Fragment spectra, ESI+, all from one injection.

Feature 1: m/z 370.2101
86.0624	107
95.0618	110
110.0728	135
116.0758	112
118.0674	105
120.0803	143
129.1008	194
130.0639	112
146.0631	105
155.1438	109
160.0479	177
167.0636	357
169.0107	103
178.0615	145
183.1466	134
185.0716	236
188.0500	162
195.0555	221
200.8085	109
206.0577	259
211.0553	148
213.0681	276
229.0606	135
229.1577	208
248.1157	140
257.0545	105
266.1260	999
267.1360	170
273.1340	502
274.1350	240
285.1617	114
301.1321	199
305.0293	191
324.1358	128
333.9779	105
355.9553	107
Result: Small ions: 95.0618 C5H7N2+. It comes off at 307 s.

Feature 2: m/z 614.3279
73.0849	86
84.0952	88
95.0852	90	C7H11+
106.0634	87	C7H8N+
113.0696	94
140.0651	95
144.1072	111
147.1150	98
170.0846	126
181.0695	111	C6H13O6+
188.0884	106
206.1080	159
212.1035	177	C7H19NO4P+
229.1510	90
235.7819	92
245.1396	87	C12H21O5+
273.1601	100	C14H26O3P+
281.0649	86
287.1387	104	C14H24O4P+
311.2541	999
312.2597	206
324.1505	98
356.2646	98
373.1682	88
403.1519	88
422.3121	102	C21H44NO7+
434.1791	94	C15H33NO11P+
437.1206	90
437.1977	175
447.1852	127
466.2877	91	C22H45NO7P+
513.2803	138	C23H46O10P+
515.2479	94
530.2854	295	C26H45NO8P+
531.2908	114
532.2792	88
Result: Ion formula probably C27H53NO12P+. This ion alone may not settle the call. It comes off at 356 s.

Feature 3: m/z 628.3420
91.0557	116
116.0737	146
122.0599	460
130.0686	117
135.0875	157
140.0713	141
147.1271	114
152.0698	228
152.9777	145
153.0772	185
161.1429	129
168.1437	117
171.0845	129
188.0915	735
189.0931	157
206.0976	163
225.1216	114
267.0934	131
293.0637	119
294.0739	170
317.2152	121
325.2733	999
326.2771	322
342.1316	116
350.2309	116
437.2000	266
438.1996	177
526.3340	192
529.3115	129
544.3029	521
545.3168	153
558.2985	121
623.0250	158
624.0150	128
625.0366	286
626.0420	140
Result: Ranked ion formulas (unconfirmed): C35H51NO7P+ 0.15. It comes off at 374 s.

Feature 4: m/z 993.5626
97.0665	28
109.1050	32
111.0810	29
155.0106	104	C3H8O5P+
198.9688	31
211.0456	28
247.0564	75
251.2358	42	C17H31O+
279.3512	27
325.2724	999	C20H37O3+
325.3777	31
326.1856	51
326.2760	323
327.2810	47
405.2402	47
411.1250	30
461.2632	98
471.2926	33
476.9755	29
479.2784	47
501.1860	27
502.2924	27
519.2695	31
535.2823	28
541.2506	63
542.2613	28
542.2692	42
619.1780	28
658.1854	28
687.1882	31
736.6423	35
760.3082	29
761.2238	31
784.3928	27
835.8824	28
850.4736	30
Result: A weak lead: LPG 17:1, C23H45O9P, [2M+H]+. This ion alone may not settle the call. It comes off at 394 s.

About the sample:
Source given for the study: environmental samples
Acquired on: maXis
Preparation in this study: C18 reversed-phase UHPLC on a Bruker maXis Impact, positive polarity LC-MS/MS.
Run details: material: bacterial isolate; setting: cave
Project: Cave Bacteria Metabolic Profiling
MassIVE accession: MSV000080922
